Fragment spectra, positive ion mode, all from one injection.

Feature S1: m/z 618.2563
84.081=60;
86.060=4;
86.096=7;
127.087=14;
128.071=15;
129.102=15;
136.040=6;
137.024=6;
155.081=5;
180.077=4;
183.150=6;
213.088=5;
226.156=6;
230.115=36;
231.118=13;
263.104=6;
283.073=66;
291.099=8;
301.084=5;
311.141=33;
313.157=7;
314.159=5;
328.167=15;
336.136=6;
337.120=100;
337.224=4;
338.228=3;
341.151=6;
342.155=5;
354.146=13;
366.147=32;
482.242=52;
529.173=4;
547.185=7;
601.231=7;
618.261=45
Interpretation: By mass alone: 155.081 C7H11N2O2+, 129.102 C6H13N2O+, 128.071 C6H10NO2+, 127.087 C6H11N2O+, 86.096 C5H12N+, 84.081 C5H10N+. Possible markers: 84.081 (lysine or pipecolate immonium). Formula: undetermined. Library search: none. Retention 5.1 min.

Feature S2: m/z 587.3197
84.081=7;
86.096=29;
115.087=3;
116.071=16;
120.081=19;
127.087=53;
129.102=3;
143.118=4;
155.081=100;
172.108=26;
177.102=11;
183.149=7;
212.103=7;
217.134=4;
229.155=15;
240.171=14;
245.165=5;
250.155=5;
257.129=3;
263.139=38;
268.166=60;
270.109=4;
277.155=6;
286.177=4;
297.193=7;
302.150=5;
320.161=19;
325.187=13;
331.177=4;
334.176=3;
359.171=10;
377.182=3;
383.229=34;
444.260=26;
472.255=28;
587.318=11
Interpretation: C29H43N6O7+; most likely C29H42N6O7 as [M+H]+. No structure assigned. Likely class: Polypeptides. Retention 5.1 min.
Structure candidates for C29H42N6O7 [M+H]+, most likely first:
  CCC(C)C(NC(=O)CNC(=O)C1CCCN1C(=O)C(Cc1ccccc1)NC(=O)CN)C(=O)N1CCCC1C(=O)O (in silico): 9%
  CC(C)CC(NC(=O)CNC(=O)C1CCCN1C(=O)C(Cc1ccccc1)NC(=O)CN)C(=O)N1CCCC1C(=O)O (in silico): 4%
  none of these: 87%
Fragment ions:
  587.318 C29H43N6O7+ precursor
  472.255 C24H34N5O5+
  444.260 C23H34N5O4+
  383.229 C18H31N4O5+
  359.171 C18H23N4O4+
  325.187 C15H25N4O4+
  320.161 C16H22N3O4+
  302.150 C16H20N3O3+
  297.193 C14H25N4O3+
  277.155 C15H21N2O3+
  268.166 C13H22N3O3+
  263.139 C14H19N2O3+
  250.155 C13H20N3O2+
  245.165 C15H21N2O+
  240.171 C12H22N3O2+
  229.155 C11H21N2O3+
  217.134 C13H17N2O+
  212.103 C9H14N3O3+
  183.149 C10H19N2O+
  177.102 C10H13N2O+
  172.108 C7H14N3O2+
  155.081 C7H11N2O2+
  127.087 C6H11N2O+
  120.081 C8H10N+
  116.071 C5H10NO2+
  86.096 C5H12N+
  84.081 C5H10N+

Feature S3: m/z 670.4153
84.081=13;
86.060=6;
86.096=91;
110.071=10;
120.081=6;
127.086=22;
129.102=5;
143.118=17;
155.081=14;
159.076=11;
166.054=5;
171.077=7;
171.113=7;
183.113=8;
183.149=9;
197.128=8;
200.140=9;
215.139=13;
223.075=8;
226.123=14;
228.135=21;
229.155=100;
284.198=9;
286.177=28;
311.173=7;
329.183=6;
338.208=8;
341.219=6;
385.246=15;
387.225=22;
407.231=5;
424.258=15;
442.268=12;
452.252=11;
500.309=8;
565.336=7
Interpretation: Best ion formula, uncertain: C31H56N7O9+. Retention 5.2 min.
Fragment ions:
  565.336 C27H45N6O7+
  500.309 C23H42N5O7+
  424.258 C22H36N2O6+•
  341.219 C16H29N4O4+
  329.183 C14H25N4O5+
  229.155 C11H21N2O3+
  228.135 C10H18N3O3+
  226.123 C15H16NO+
  223.075 C15H11O2+
  215.139 C10H19N2O3+
  200.140 C9H18N3O2+
  197.128 C10H17N2O2+
  183.149 C10H19N2O+
  183.113 C9H15N2O2+
  171.113 C8H15N2O2+
  171.077 C7H11N2O3+
  159.076 C6H11N2O3+
  155.081 C7H11N2O2+
  143.118 C7H15N2O+
  129.102 C6H13N2O+
  127.086 C6H11N2O+
  120.081 C8H10N+
  110.071 C5H8N3+
  86.096 C5H12N+
  86.060 C4H8NO+
  84.081 C5H10N+

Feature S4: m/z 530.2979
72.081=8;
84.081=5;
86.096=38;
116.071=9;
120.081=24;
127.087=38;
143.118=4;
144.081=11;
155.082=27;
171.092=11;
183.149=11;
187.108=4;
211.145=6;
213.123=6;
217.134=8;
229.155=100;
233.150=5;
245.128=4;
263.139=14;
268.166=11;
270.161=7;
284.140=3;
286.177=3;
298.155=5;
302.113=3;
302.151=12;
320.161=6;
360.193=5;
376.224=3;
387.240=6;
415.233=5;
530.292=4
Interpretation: C27H40N5O6+; most likely C27H39N5O6 as [M+H]+. No structure assigned. Retention 5.0 min.
Structure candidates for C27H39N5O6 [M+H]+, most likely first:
  CCC(C)C(NC(=O)C1CCCN1C(=O)C(Cc1ccccc1)NC(=O)C1CCCN1C(=O)CN)C(=O)O: 12%
  CC=C(NC(=O)C(C)N)C(=O)NC(Cc1ccccc1)C(=O)N1CCCC1C(=O)NC(CC(C)C)C(=O)O (in silico): 4%
  none of these: 84%
Fragment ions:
  530.292 C27H40N5O6+ precursor
  415.233 C22H31N4O4+
  387.240 C21H31N4O3+
  360.193 C19H26N3O4+
  320.161 C16H22N3O4+
  302.151 C16H20N3O3+
  298.155 C17H20N3O2+
  270.161 C16H20N3O+
  268.166 C13H22N3O3+
  263.139 C14H19N2O3+
  245.128 C14H17N2O2+
  233.150 C10H21N2O4+
  229.155 C11H21N2O3+
  217.134 C13H17N2O+
  213.123 C10H17N2O3+
  211.145 C11H19N2O2+
  183.149 C10H19N2O+
  171.092 C11H11N2+
  155.082 C7H11N2O2+
  144.081 C10H10N+
  143.118 C7H15N2O+
  127.087 C6H11N2O+
  120.081 C8H10N+
  116.071 C5H10NO2+
  86.096 C5H12N+
  84.081 C5H10N+
  72.081 C4H10N+

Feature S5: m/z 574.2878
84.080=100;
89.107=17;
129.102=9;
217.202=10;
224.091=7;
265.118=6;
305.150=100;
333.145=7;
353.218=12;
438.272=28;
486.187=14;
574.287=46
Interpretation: Best ion formula, uncertain: C28H40N5O8+. Retention 5.3 min.
Fragment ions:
  574.287 C28H40N5O8+ precursor
  486.187 C24H28N3O8+ loss of C4H12N2
  438.272 C21H36N5O5+
  333.145 C17H21N2O5+
  305.150 C16H21N2O4+
  265.118 C13H17N2O4+
  224.091 C11H14NO4+
  217.202 C10H25N4O+
  129.102 C6H13N2O+
  89.107 C4H13N2+
  84.080 C5H10N+

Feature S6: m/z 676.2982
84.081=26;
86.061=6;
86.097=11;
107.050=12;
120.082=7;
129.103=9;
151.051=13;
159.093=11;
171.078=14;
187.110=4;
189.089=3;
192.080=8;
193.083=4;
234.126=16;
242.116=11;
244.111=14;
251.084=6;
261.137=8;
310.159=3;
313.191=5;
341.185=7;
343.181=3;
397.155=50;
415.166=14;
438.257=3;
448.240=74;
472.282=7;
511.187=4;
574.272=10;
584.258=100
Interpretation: By mass alone: 107.050 C7H7O+, 86.097 C5H12N+, 86.061 C4H8NO+, 84.081 C5H10N+. Possible markers: 84.081 (lysine or pipecolate immonium). Formula: undetermined. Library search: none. Retention 5.4 min.

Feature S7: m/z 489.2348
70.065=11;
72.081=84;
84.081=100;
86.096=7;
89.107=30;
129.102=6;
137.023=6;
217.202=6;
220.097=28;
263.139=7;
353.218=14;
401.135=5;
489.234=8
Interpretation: [M+H]+ of C24H32N4O7, probably Cepaciachelin, NCCCCNC(=O)C(CCCCNC(=O)c1cccc(O)c1O)NC(=O)c1cccc(O)c1O. Likely class: Benzene and substituted derivatives. Retention 5.2 min.
Structure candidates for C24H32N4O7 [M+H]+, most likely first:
  Cepaciachelin, NCCCCNC(=O)C(CCCCNC(=O)c1cccc(O)c1O)NC(=O)c1cccc(O)c1O: 72%
  none of these: 28%
Fragment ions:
  489.234 C24H33N4O7+ precursor
  401.135 C20H21N2O7+ (piece *C(=O)C(CCCCNC(=O)c1cccc(O)c1O)NC(=O)c1cccc(O)c1O)
  353.218 C17H29N4O4+
  263.139 C14H19N2O3+
  220.097 C12H14NO3+
  217.202 C10H25N4O+
  137.023 C7H5O3+ (piece *C(=O)c1cccc(O)c1O)
  129.102 C6H13N2O+
  89.107 C4H13N2+ (piece *NCCCCN)
  86.096 C5H12N+
  84.081 C5H10N+
  72.081 C4H10N+ (piece *CCCCN)
  70.065 C4H8N+

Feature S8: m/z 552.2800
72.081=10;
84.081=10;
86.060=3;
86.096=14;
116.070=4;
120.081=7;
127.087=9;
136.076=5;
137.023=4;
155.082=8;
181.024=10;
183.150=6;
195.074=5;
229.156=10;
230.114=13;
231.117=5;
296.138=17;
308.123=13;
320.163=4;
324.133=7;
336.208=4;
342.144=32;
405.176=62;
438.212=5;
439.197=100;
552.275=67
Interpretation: By mass alone: 155.082 C7H11N2O2+, 136.076 C8H10NO+, 127.087 C6H11N2O+, 120.081 C8H10N+, 86.096 C5H12N+, 84.081 C5H10N+, 72.081 C4H10N+. Formula: undetermined. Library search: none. Retention 5.1 min.

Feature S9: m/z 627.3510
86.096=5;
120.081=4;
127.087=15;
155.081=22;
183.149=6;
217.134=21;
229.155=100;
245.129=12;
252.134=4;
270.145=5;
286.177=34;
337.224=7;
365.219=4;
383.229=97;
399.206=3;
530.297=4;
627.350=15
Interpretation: [M+H]+ of C32H46N6O7; probably Isoleucine, L-prolyl-phenylalanyl-prolylglycyl-prolyl-, CCC(C)C(NC(=O)C1CCCN1C(=O)CNC(=O)C1CCCN1C(=O)C(Cc1ccccc1)NC(=O)C1CCCN1)C(=O)O or a near isomer. Likely class: Polypeptides. Retention 5.1 min.
Structure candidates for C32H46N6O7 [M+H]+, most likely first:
  Isoleucine, L-prolyl-phenylalanyl-prolylglycyl-prolyl-, CCC(C)C(NC(=O)C1CCCN1C(=O)CNC(=O)C1CCCN1C(=O)C(Cc1ccccc1)NC(=O)C1CCCN1)C(=O)O: 72%
  CC(C)CC(NC(=O)C1CCCN1C(=O)CNC(=O)C1CCCN1C(=O)C(Cc1ccccc1)NC(=O)C1CCCN1)C(=O)O (in silico): 3%
  none of these: 25%
Fragment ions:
  627.350 C32H47N6O7+ precursor
  383.229 C18H31N4O5+
  337.224 C17H29N4O3+
  286.177 C13H24N3O4+
  270.145 C12H20N3O4+
  245.129 C14H17N2O2+
  229.155 C11H21N2O3+
  217.134 C13H17N2O+
  183.149 C10H19N2O+
  155.081 C7H11N2O2+
  127.087 C6H11N2O+
  86.096 C5H12N+

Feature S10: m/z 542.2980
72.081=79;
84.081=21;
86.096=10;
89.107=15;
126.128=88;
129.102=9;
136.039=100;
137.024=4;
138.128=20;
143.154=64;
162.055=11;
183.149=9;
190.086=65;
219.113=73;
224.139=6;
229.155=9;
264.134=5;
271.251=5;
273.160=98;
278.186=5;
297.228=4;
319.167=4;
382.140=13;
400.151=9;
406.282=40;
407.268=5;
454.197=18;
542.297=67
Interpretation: C28H40N5O6+; most likely C28H39N5O6 as [M+H]+. No structure assigned. Likely class: Benzene and substituted derivatives. Retention 5.3 min.
Fragment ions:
  542.297 C28H40N5O6+ precursor
  454.197 C24H28N3O6+ loss of C4H12N2
  406.282 C21H36N5O3+
  400.151 C20H22N3O6+
  382.140 C20H20N3O5+
  319.167 C17H23N2O4+
  278.186 C15H24N3O2+
  273.160 C16H21N2O2+
  264.134 C13H18N3O3+
  229.155 C11H21N2O3+
  224.139 C11H18N3O2+
  219.113 C12H15N2O2+
  190.086 C11H12NO2+
  183.149 C10H19N2O+
  162.055 C9H8NO2+
  143.154 C8H19N2+
  138.128 C9H16N+
  137.024 C7H5O3+
  136.039 C7H6NO2+
  129.102 C6H13N2O+
  126.128 C8H16N+
  89.107 C4H13N2+
  86.096 C5H12N+
  84.081 C5H10N+
  72.081 C4H10N+

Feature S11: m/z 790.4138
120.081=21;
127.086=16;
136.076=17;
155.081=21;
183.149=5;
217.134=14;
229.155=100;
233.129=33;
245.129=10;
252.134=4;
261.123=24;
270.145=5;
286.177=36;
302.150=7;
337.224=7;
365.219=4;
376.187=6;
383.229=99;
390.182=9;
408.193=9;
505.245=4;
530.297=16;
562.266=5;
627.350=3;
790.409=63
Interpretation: [M+H]+ of C41H55N7O9; probably CCC(C)C(NC(=O)C1CCCN1C(=O)CNC(=O)C1CCCN1C(=O)C(Cc1ccccc1)NC(=O)C1CCCN1C(=O)C(N)Cc1ccc(O)cc1)C(=O)O or a near isomer. Retention 5.3 min.
Structure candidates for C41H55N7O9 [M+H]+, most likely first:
  CCC(C)C(NC(=O)C1CCCN1C(=O)CNC(=O)C1CCCN1C(=O)C(Cc1ccccc1)NC(=O)C1CCCN1C(=O)C(N)Cc1ccc(O)cc1)C(=O)O: 72%
  none of these: 28%
Fragment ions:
  790.409 C41H56N7O9+ precursor
  562.266 C30H36N5O6+
  530.297 C27H40N5O6+
  390.182 C23H24N3O3+
  302.150 C16H20N3O3+
  270.145 C12H20N3O4+
  261.123 C14H17N2O3+
  252.134 C12H18N3O3+
  245.129 C14H17N2O2+
  233.129 C13H17N2O2+
  229.155 C11H21N2O3+
  217.134 C13H17N2O+
  183.149 C10H19N2O+
  155.081 C7H11N2O2+
  136.076 C8H10NO+
  127.086 C6H11N2O+
  120.081 C8H10N+

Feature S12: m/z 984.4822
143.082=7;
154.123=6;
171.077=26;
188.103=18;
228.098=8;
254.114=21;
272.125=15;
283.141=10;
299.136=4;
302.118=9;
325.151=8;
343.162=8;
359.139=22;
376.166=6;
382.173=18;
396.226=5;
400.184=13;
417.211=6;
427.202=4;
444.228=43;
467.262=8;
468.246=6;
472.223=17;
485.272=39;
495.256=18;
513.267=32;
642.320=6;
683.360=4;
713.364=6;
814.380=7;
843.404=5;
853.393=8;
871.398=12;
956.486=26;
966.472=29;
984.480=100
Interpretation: Losses from the precursor: H2O to 966.472, CO to 956.486. By mass alone: 171.077 C7H11N2O3+, 154.123 C9H16NO+, 143.082 C6H11N2O2+. Formula: undetermined. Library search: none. Retention 5.3 min.

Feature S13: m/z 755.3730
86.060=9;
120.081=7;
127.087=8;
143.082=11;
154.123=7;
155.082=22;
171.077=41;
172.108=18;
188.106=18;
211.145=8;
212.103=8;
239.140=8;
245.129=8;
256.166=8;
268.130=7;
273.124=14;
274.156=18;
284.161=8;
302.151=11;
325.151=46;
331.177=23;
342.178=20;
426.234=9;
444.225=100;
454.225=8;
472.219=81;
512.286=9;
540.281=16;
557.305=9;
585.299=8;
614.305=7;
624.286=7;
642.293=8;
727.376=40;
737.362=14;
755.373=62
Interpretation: Best ion formula, uncertain: C36H51N8O10+. Another ion of the same compound would help confirm this. Retention 5.1 min.
Fragment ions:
  755.373 C36H51N8O10+ precursor
  737.362 C36H49N8O9+ loss of H2O
  727.376 C35H51N8O9+ loss of CO
  642.293 C35H40N5O7+
  585.299 C24H41N8O9+
  342.178 C14H24N5O5+
  331.177 C17H23N4O3+
  302.151 C16H20N3O3+
  274.156 C15H20N3O2+
  273.124 C15H17N2O3+
  256.166 C12H22N3O3+
  245.129 C14H17N2O2+
  239.140 C12H19N2O3+
  212.103 C9H14N3O3+
  211.145 C11H19N2O2+
  188.106 C10H12N4+•
  172.108 C7H14N3O2+
  171.077 C7H11N2O3+
  155.082 C7H11N2O2+
  154.123 C9H16NO+
  143.082 C6H11N2O2+
  127.087 C6H11N2O+
  120.081 C8H10N+
  86.060 C4H8NO+

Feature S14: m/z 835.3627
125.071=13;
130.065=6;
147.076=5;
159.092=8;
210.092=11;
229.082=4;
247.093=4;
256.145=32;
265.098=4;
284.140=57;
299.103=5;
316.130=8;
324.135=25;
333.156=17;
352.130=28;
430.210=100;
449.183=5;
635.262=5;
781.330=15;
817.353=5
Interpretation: Losses from the precursor: 3 H2O to 781.330. By mass alone: 159.092 C10H11N2+, 147.076 C5H11N2O3+, 130.065 C9H8N+, 125.071 C6H9N2O+. Formula: undetermined. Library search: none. Retention 5.2 min.

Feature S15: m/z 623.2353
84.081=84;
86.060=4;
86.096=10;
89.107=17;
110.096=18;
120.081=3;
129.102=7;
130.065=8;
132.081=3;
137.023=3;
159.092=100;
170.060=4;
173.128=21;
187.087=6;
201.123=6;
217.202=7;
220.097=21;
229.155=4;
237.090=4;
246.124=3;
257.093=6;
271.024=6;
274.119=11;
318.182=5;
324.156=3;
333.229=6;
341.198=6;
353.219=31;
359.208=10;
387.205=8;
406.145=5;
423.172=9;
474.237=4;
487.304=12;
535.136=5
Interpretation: By mass alone: 173.128 C8H17N2O2+, 159.092 C10H11N2+, 130.065 C9H8N+, 129.102 C6H13N2O+, 110.096 C7H12N+, 89.107 C4H13N2+, 86.096 C5H12N+, 84.081 C5H10N+. Possible markers: 159.092 (tryptophan immonium), 84.081 (lysine or pipecolate immonium). Formula: undetermined. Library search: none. Retention 5.2 min.

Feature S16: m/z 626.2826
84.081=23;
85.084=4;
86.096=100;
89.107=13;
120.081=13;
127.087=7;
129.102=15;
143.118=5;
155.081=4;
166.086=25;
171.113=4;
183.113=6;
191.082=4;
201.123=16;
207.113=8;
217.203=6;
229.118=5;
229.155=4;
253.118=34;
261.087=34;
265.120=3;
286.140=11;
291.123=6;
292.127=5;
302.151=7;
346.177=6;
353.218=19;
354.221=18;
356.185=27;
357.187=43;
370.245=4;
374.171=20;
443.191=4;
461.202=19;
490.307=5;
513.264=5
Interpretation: C31H40N5O9+; most likely C31H39N5O9 as [M+H]+. No structure assigned. Retention 5.3 min.
Fragment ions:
  490.307 C30H40N3O3+
  461.202 C22H29N4O7+
  374.171 C19H24N3O5+
  357.187 C13H29N2O9+
  356.185 C21H26NO4+
  354.221 C26H28N+
  346.177 C18H24N3O4+
  302.151 C16H20N3O3+
  286.140 C12H20N3O5+
  261.087 C13H13N2O4+
  253.118 C12H17N2O4+
  229.118 C10H17N2O4+
  217.203 C10H25N4O+
  207.113 C11H15N2O2+
  201.123 C9H17N2O3+
  183.113 C9H15N2O2+
  166.086 C9H12NO2+
  155.081 C7H11N2O2+
  143.118 C7H15N2O+
  129.102 C6H13N2O+
  127.087 C6H11N2O+
  120.081 C8H10N+
  89.107 C4H13N2+
  86.096 C5H12N+
  84.081 C5H10N+

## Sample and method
Organism: Burkholderia
Mass spectrometer: Orbitrap ID-X
Extract: butanol
Method: Orbitrap ID-X LC-MS/MS
Medium: 2S4G
Data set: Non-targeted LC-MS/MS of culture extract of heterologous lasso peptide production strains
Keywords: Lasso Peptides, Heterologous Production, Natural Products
